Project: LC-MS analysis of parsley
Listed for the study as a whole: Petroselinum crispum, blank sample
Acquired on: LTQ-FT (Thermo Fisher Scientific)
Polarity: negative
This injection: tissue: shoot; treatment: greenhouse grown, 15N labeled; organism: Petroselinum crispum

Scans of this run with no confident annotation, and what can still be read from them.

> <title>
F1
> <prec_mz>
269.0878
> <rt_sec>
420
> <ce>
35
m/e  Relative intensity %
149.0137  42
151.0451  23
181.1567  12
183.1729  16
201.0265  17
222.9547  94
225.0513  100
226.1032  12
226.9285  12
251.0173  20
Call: Best ion formula, uncertain: C9H17O9-. This ion alone may not settle the call. Much of the strong signal is not assigned to this ion. The spectrum may be mixed.

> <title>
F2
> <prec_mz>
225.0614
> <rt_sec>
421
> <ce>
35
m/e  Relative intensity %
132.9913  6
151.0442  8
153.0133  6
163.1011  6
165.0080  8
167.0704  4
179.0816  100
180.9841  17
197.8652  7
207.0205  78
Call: Best ion formula, uncertain: C7H13O8-. This scan alone may not settle the call. Much of the strong signal is not assigned to this ion.

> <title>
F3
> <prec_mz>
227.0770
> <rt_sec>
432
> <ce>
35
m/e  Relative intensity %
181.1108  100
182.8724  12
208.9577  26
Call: Best ion formula, uncertain: C7H15O8-. This scan alone may not settle the call. Much of the strong signal is not assigned to this ion.

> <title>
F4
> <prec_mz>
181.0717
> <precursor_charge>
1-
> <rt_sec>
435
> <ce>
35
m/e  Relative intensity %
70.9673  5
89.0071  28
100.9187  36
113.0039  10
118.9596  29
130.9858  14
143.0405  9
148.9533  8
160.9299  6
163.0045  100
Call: Best ion formula, uncertain: C6H13O6-. Much of the strong signal is not assigned to this ion.

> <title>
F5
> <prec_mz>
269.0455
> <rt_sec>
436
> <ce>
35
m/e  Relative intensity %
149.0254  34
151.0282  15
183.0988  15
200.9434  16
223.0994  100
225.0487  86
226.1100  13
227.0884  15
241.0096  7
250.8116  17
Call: Best ion formula, uncertain: C15H9O5-. This scan alone may not settle the call. Much of the strong signal is not assigned to this ion.

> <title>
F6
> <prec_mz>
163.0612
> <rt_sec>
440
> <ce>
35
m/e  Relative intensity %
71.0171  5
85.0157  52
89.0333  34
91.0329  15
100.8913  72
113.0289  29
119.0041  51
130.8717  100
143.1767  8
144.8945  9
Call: Best ion formula, uncertain: C6H11O5-. Much of the strong signal is not assigned to this ion.

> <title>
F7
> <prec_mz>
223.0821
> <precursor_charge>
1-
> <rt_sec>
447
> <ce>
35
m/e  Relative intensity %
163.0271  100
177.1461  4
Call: Best ion formula, uncertain: C8H15O7-. This ion alone may not settle the call. Much of the strong signal is not assigned to this ion.

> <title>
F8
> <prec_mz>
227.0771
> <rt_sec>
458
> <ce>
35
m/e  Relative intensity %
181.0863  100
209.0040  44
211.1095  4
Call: Best ion formula, uncertain: C7H15O8-. This ion alone may not settle the call. Much of the strong signal is not assigned to this ion.

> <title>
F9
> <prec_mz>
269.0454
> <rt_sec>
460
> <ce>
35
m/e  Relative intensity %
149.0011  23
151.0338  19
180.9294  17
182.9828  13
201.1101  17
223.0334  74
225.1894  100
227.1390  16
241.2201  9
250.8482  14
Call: Best ion formula, uncertain: C15H9O5-. This scan alone may not settle the call. Much of the strong signal is not assigned to this ion.

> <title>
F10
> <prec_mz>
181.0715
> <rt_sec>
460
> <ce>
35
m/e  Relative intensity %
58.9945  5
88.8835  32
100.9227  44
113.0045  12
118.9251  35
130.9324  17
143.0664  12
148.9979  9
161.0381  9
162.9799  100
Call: Best ion formula, uncertain: C6H13O6-. Much of the strong signal is not assigned to this ion.

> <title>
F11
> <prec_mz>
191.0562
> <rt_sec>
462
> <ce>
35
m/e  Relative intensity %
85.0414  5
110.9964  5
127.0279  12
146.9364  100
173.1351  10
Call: Best ion formula, uncertain: C7H11O6-. This scan alone may not settle the call. Much of the strong signal is not assigned to this ion.

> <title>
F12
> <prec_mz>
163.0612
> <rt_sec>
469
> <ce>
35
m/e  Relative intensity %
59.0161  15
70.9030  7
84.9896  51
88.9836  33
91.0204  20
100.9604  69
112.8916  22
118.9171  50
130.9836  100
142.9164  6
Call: Best ion formula, uncertain: C6H11O5-. Much of the strong signal is not assigned to this ion.

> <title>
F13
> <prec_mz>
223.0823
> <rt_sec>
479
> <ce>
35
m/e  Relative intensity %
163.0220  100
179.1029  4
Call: Best ion formula, uncertain: C8H15O7-. This scan alone may not settle the call. Much of the strong signal is not assigned to this ion.

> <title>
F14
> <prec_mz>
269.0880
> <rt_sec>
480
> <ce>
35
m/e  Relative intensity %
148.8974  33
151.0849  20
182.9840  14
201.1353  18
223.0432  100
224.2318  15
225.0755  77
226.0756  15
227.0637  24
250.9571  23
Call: Best ion formula, uncertain: C9H17O9-. This ion alone may not settle the call. Much of the strong signal is not assigned to this ion. The spectrum may be mixed.

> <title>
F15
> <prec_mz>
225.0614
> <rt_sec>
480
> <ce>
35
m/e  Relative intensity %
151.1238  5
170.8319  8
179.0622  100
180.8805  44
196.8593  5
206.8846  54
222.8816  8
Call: Best ion formula, uncertain: C7H13O8-. This ion alone may not settle the call. Much of the strong signal is not assigned to this ion.

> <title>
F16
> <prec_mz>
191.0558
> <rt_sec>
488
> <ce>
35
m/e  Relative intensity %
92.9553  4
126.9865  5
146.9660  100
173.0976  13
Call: Best ion formula, uncertain: C7H11O6-. Much of the strong signal is not assigned to this ion.

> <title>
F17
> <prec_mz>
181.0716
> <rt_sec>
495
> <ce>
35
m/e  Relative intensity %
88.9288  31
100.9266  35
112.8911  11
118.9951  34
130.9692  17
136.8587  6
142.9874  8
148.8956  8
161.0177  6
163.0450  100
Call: Best ion formula, uncertain: C6H13O6-. Much of the strong signal is not assigned to this ion.

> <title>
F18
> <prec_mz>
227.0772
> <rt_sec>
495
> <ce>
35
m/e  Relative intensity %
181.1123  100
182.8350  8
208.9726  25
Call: Best ion formula, uncertain: C7H15O8-. This ion alone may not settle the call. Much of the strong signal is not assigned to this ion.

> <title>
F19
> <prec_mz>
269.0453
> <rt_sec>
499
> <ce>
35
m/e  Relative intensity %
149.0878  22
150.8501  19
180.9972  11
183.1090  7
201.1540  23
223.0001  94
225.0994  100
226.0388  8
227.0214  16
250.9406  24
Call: Best ion formula, uncertain: C15H9O5-. This scan alone may not settle the call. Much of the strong signal is not assigned to this ion.

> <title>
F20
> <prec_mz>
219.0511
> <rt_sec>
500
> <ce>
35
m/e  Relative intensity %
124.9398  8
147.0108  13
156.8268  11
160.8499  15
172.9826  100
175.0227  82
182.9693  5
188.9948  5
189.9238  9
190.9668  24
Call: Best ion formula, uncertain: C8H11O7-. Much of the strong signal is not assigned to this ion.

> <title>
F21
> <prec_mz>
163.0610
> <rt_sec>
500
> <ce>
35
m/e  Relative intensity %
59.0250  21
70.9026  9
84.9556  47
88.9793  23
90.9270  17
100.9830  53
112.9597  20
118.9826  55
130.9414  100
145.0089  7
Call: Best ion formula, uncertain: C6H11O5-. Much of the strong signal is not assigned to this ion.

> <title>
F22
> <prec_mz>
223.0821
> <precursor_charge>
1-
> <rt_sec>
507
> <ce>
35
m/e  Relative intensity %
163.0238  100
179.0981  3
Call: Best ion formula, uncertain: C8H15O7-. This scan alone may not settle the call.

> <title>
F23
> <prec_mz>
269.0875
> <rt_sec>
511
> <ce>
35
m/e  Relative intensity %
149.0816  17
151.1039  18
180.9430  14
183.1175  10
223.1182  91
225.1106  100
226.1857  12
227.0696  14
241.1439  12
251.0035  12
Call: Best ion formula, uncertain: C9H17O9-. This ion alone may not settle the call. Much of the strong signal is not assigned to this ion. The spectrum may be mixed.

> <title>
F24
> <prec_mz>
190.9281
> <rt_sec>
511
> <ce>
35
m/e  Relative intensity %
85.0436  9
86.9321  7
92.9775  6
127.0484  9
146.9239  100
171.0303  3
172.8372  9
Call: Reads as inorganic or metal-containing ion.

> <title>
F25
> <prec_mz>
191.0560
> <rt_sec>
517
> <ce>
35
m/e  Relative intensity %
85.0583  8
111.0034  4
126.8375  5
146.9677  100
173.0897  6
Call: Best ion formula, uncertain: C7H11O6-. This scan alone may not settle the call. Much of the strong signal is not assigned to this ion.

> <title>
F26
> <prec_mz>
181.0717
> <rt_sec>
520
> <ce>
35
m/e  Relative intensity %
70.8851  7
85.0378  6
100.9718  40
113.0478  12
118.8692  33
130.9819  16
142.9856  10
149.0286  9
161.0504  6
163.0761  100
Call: Best ion formula, uncertain: C6H13O6-. Much of the strong signal is not assigned to this ion.

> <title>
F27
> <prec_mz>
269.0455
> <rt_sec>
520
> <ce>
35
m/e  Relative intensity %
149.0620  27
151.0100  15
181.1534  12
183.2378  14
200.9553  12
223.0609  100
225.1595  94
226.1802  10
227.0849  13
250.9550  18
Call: Best ion formula, uncertain: C15H9O5-. This scan alone may not settle the call. Much of the strong signal is not assigned to this ion.

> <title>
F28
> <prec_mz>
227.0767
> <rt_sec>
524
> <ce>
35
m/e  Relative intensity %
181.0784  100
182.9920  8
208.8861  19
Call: Best ion formula, uncertain: C7H15O8-. This ion alone may not settle the call. Much of the strong signal is not assigned to this ion.

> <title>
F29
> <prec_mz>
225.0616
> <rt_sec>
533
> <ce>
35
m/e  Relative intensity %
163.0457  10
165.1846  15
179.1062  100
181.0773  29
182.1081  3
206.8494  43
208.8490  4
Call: Best ion formula, uncertain: C7H13O8-. This scan alone may not settle the call. Much of the strong signal is not assigned to this ion.

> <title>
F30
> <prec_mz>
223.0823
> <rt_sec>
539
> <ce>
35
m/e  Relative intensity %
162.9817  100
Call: Best ion formula, uncertain: C8H15O7-. This ion alone may not settle the call. Much of the strong signal is not assigned to this ion.

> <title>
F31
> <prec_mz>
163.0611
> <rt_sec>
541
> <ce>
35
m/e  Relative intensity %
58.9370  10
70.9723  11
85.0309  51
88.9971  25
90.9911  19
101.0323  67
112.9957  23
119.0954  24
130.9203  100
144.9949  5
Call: Best ion formula, uncertain: C6H11O5-. Much of the strong signal is not assigned to this ion.

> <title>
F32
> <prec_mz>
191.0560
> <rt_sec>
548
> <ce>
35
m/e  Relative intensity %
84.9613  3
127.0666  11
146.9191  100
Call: Best ion formula, uncertain: C7H11O6-. This scan alone may not settle the call. Much of the strong signal is not assigned to this ion.

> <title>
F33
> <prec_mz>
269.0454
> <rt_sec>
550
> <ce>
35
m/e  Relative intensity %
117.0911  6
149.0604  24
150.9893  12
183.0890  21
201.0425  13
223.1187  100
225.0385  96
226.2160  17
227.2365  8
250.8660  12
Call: Best ion formula, uncertain: C15H9O5-. This scan alone may not settle the call. Much of the strong signal is not assigned to this ion.

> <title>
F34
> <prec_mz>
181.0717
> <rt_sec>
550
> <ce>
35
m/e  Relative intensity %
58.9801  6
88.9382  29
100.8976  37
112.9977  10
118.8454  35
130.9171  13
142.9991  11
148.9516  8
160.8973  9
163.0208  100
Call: Best ion formula, uncertain: C6H13O6-. Much of the strong signal is not assigned to this ion.
